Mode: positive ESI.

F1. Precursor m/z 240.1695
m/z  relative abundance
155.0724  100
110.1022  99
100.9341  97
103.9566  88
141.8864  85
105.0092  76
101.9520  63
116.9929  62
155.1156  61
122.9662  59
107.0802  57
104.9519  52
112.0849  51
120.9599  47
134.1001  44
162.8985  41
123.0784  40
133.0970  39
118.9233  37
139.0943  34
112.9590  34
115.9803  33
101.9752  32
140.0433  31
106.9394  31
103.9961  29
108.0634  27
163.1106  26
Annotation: Fragments with one fitting formula: 133.0970 C5H13N2O2+. RT = 5.6 min

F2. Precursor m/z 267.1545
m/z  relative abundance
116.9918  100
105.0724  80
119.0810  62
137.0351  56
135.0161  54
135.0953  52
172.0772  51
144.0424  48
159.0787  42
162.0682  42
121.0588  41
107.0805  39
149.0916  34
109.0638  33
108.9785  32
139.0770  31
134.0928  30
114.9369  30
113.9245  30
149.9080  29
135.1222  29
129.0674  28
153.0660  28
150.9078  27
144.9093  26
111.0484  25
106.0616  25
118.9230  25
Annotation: No annotation. RT = 5.7 min

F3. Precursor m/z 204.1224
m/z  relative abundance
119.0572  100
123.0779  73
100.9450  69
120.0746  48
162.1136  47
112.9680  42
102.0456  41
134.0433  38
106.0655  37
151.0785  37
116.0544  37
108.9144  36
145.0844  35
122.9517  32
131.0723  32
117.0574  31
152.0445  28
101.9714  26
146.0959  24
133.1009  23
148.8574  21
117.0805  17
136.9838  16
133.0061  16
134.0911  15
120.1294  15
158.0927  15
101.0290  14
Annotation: Fragments with one fitting formula: 158.0927 C6H12N3O2+. RT = 5.7 min

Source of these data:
Listed for the study as a whole: rat, mouse
MS platform: 6530 QTOF/MS
Preparation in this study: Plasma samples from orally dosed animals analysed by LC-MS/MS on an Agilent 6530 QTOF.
Sample metadata: material: plasma; time: 2 h
Dataset: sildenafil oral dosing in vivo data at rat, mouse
